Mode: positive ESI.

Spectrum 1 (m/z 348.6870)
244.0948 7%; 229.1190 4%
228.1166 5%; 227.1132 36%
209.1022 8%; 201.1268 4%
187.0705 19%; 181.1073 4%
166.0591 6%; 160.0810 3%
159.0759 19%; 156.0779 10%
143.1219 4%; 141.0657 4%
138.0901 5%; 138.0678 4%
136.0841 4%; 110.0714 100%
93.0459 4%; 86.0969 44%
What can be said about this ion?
By mass alone: 110.0714 C5H8N3+, 86.0969 C5H12N+. Often a marker: 110.0714 (histidine immonium), 86.0969 (leucine or isoleucine immonium); isomers are possible. Retention 169 s.

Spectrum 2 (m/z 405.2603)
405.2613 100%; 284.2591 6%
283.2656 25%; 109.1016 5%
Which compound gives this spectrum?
Tentative composition C22H38NaO5+. This scan alone may not settle the call. Retention 408 s.

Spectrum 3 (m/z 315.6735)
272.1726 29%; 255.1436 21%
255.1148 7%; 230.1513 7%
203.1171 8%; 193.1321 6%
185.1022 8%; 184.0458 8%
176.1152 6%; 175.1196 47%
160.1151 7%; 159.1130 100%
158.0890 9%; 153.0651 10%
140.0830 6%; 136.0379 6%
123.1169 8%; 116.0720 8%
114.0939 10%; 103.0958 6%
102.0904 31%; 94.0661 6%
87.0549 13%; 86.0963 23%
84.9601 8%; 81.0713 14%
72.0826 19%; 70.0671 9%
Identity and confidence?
By mass alone: 87.0549 C3H7N2O+, 86.0963 C5H12N+. Often a marker: 86.0963 (leucine or isoleucine immonium); isomers are possible. Retention 158 s.

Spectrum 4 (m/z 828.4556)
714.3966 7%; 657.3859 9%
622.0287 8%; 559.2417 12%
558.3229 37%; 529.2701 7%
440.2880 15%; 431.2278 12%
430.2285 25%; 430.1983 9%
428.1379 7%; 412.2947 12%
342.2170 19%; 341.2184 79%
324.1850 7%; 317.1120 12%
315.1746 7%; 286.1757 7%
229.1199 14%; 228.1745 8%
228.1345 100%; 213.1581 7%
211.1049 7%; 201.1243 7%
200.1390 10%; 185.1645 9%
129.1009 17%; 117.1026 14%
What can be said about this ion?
By mass alone: 117.1026 C5H13N2O+. Retention 213 s.

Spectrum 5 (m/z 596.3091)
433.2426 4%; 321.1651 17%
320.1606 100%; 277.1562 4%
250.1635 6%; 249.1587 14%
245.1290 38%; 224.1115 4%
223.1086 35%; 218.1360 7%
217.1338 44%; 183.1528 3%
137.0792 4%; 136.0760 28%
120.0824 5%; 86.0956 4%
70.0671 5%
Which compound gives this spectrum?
Likely formula C31H41N5O7 ([M+H]+, ion C31H42N5O7+). Class: Polypeptides. This scan alone may not settle the call. Confidence 0.86. Retention 222 s.
Ranked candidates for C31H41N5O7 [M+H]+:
  CCC(C)C(NC(=O)C(N)Cc1ccc(O)cc1)C(=O)N1CCCC1C(=O)NC(Cc1ccccc1)C(=O)NCC(=O)O (in silico) (0.13)
  none of these (0.87)
Annotated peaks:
  320.1606 = C16H22N3O4+
  249.1587 = C12H19N5O+•
  245.1290 = C14H17N2O2+
  223.1086 = C11H15N2O3+
  217.1338 = C13H17N2O+
  136.0760 = C8H10NO+
  86.0956 = C5H12N+

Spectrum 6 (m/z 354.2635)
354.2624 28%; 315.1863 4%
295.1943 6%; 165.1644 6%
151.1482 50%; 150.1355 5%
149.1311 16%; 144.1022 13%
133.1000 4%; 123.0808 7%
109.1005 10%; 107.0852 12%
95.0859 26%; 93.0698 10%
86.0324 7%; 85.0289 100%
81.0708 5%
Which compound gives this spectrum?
Likely formula C20H35NO4 ([M+H]+, ion C20H36NO4+). Class: Fatty Acyls. Confidence 0.80. Retention 307 s.
Annotated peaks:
  354.2624 = precursor
  165.1644 = C12H21+ (loss of C8H15NO4)
  151.1482 = C11H19+
  144.1022 = C7H14NO2+
  123.0808 = C8H11O+
  109.1005 = C8H13+
  107.0852 = C8H11+
  95.0859 = C7H11+
  93.0698 = C7H9+
  85.0289 = C4H5O2+
  81.0708 = C6H9+

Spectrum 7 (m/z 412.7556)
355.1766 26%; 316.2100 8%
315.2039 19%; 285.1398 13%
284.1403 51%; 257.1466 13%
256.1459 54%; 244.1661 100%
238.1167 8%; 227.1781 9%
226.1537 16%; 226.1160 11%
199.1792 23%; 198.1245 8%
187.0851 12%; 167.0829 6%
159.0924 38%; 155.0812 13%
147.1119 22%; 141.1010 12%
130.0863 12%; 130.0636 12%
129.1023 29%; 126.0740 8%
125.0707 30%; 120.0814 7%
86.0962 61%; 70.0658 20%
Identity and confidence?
By mass alone: 159.0924 C10H11N2+, 130.0863 C6H12NO2+, 129.1023 C6H13N2O+, 125.0707 C6H9N2O+, 120.0814 C8H10N+, 86.0962 C5H12N+, 70.0658 C4H8N+. Often a marker: 159.0924 (tryptophan immonium), 86.0962 (leucine or isoleucine immonium), 70.0658 (proline immonium); isomers are possible. Retention 209 s.

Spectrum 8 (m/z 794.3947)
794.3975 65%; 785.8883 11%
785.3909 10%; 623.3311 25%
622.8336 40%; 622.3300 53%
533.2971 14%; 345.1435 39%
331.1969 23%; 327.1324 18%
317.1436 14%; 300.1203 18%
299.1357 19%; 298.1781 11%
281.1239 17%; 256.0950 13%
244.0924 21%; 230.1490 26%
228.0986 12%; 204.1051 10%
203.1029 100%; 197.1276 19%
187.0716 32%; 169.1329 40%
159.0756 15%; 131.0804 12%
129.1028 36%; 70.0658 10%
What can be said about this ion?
By mass alone: 129.1028 C6H13N2O+, 70.0658 C4H8N+. Retention 166 s.

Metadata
Organism: Acinonyx jubatus
Instrument: maXis
Run details: health: healthy; material: feces; time: DAY 12; treatment: diet change to new meat diet; method: C18 positive ESI maXis
Title: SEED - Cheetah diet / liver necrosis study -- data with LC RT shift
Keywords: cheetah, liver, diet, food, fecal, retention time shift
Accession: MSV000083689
